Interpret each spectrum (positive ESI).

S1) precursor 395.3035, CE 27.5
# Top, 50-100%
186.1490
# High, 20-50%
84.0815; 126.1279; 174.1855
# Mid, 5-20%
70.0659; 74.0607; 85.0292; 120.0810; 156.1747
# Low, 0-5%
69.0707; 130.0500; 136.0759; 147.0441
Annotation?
Small ions: 174.1855 C10H24NO+, 156.1747 C10H22N+, 126.1279 C8H16N+, 120.0810 C8H10N+, 85.0292 C4H5O2+, 84.0815 C5H10N+, 74.0607 C3H8NO+. Possible markers: 84.0815 (lysine or pipecolate immonium).

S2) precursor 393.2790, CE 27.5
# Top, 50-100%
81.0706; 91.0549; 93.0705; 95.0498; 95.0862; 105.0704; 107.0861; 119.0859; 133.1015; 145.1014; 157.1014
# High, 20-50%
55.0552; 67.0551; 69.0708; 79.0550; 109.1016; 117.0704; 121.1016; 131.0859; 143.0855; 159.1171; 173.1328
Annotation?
Likely formula C27H36O2 ([M+H]+, ion C27H37O2+). Class: Prenol lipids. (p = 0.75).
Peaks: 173.1328 = C13H17+; 159.1171 = C12H15+; 157.1014 = C12H13+; 145.1014 = C11H13+; 143.0855 = C11H11+; 133.1015 = C10H13+; 131.0859 = C10H11+; 121.1016 = C9H13+; 119.0859 = C9H11+; 117.0704 = C9H9+; 109.1016 = C8H13+; 107.0861 = C8H11+; 105.0704 = C8H9+; 95.0862 = C7H11+; 95.0498 = C6H7O+; 93.0705 = C7H9+; 91.0549 = C7H7+; 81.0706 = C6H9+; 79.0550 = C6H7+; 69.0708 = C5H9+; 67.0551 = C5H7+; 55.0552 = C4H7+
Candidates for C27H36O2 [M+H]+, with the chance of each: 3-hydroxy-10'-apo-alpha-carotenal, CC(C=CC=O)=CC=CC=C(C)C=CC=C(C)C=CC1C(C)=CC(O)CC1(C)C, p=0.37; something else, p=0.63

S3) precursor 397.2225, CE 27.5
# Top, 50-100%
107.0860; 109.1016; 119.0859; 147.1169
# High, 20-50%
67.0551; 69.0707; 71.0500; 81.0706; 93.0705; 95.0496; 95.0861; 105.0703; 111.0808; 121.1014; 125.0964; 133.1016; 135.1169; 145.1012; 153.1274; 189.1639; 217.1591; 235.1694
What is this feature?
Neutral losses: C6H10O5 to 235.1694, C6H12O6 to 217.1591. Small ions: 153.1274 C10H17O+, 147.1169 C11H15+, 145.1012 C11H13+, 135.1169 C10H15+, 133.1016 C10H13+, 125.0964 C8H13O+, 121.1014 C9H13+, 119.0859 C9H11+, 111.0808 C7H11O+, 109.1016 C8H13+, 107.0860 C8H11+, 105.0703 C8H9+, 95.0861 C7H11+, 95.0496 C6H7O+, 93.0705 C7H9+, 81.0706 C6H9+.

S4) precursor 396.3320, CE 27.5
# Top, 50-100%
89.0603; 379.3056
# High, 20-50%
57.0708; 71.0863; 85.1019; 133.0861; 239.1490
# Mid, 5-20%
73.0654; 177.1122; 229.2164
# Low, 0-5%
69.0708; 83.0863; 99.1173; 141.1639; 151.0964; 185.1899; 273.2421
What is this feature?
Tentatively 2-[2-[2-[2-(2-decoxyethoxy)ethoxy]ethoxy]ethoxy]ethanol, CCCCCCCCCCOCCOCCOCCOCCOCCO or a related isomer (C20H42O6, [M+NH4]+). (p = 0.52).
Peaks: 379.3056 = C20H43O6+; 239.1490 = C10H23O6+; 185.1899 = C12H25O+; 177.1122 = C8H17O4+; 133.0861 = C6H13O3+; 89.0603 = C4H9O2+; 85.1019 = C6H13+; 83.0863 = C6H11+; 73.0654 = C4H9O+; 71.0863 = C5H11+; 57.0708 = C4H9+
Candidates for C20H42O6 [M+NH4]+, with the chance of each: 2-[2-[2-[2-(2-decoxyethoxy)ethoxy]ethoxy]ethoxy]ethanol, CCCCCCCCCCOCCOCCOCCOCCOCCO, p=0.52; CCCCC(C)CCCCOCCOCCOCCOCCOCCO, p=0.06; CCCCCCC(C)CCOCCOCCOCCOCCOCCO, p=0.05; CC(C)CCCCCCCOCCOCCOCCOCCOCCO, p=0.04; CCCCCC(C)CCCOCCOCCOCCOCCOCCO, p=0.04; something else, p=0.29

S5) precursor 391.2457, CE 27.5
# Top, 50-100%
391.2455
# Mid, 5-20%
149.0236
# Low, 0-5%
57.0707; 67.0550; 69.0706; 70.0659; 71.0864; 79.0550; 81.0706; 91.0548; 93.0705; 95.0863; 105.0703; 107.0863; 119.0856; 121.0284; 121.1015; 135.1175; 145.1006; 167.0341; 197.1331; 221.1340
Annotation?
Ion formula probably C21H36NaO5+. (p = 0.79).
Peaks: 391.2455 = C21H36NaO5+ precursor; 197.1331 = C15H17+; 167.0341 = C8H7O4+; 149.0236 = C8H5O3+; 135.1175 = C10H15+; 121.1015 = C9H13+; 121.0284 = C7H5O2+; 119.0856 = C9H11+; 107.0863 = C8H11+; 105.0703 = C8H9+; 95.0863 = C7H11+; 93.0705 = C7H9+; 91.0548 = C7H7+; 81.0706 = C6H9+; 79.0550 = C6H7+; 71.0864 = C5H11+; 69.0706 = C5H9+; 67.0550 = C5H7+; 57.0707 = C4H9+

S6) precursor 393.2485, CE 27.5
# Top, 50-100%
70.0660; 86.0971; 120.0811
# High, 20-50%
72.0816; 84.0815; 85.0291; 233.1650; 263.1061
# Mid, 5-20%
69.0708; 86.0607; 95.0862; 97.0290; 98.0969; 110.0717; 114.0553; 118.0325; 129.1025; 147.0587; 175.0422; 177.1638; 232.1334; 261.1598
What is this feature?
Small ions: 129.1025 C6H13N2O+, 120.0811 C8H10N+, 114.0553 C5H8NO2+, 110.0717 C5H8N3+, 98.0969 C6H12N+, 97.0290 C5H5O2+, 95.0862 C7H11+, 86.0971 C5H12N+, 86.0607 C4H8NO+, 85.0291 C4H5O2+, 84.0815 C5H10N+. Possible markers: 120.0811 (phenylalanine immonium), 86.0971 (leucine or isoleucine immonium), 84.0815 (lysine or pipecolate immonium).

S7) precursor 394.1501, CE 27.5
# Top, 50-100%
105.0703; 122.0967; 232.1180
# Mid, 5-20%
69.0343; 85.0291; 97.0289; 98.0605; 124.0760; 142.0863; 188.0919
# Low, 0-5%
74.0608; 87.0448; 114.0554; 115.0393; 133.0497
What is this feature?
Formula candidates: C19H24NO8+ 0.84. If C19H24NO8+: fragment formulas: 232.1180 C10H18NO5+, 188.0919 C8H14NO4+, 115.0393 C5H7O3+, 105.0703 C8H9+, 97.0289 C5H5O2+, 85.0291 C4H5O2+, 69.0343 C4H5O+.

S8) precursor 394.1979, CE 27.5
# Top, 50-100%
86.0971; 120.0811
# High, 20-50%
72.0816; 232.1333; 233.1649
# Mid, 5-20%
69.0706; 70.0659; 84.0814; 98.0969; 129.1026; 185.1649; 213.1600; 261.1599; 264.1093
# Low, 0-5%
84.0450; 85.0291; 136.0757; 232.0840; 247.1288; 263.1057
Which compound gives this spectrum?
Tentatively Leu-Asp-Phe, CC(C)CC(N)C(=O)NC(CC(=O)O)C(=O)NC(Cc1ccccc1)C(=O)O or a related isomer (C19H27N3O6, [M+H]+). (p = 0.52).
Peaks: 261.1599 = C15H21N2O2+; 233.1649 = C14H21N2O+; 232.1333 = C14H18NO2+; 213.1600 = C11H21N2O2+; 185.1649 = C10H21N2O+; 136.0757 = C8H10NO+; 129.1026 = C6H13N2O+; 120.0811 = C8H10N+; 98.0969 = C6H12N+; 86.0971 = C5H12N+; 85.0291 = C4H5O2+; 84.0814 = C5H10N+; 72.0816 = C4H10N+; 70.0659 = C4H8N+; 69.0706 = C5H9+

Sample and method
Source given for the study: Sedum alfredii
MS platform: Q Exactive
Study: Reference metabolome of Sedum alfredii, several tissues, redundant spectra removed
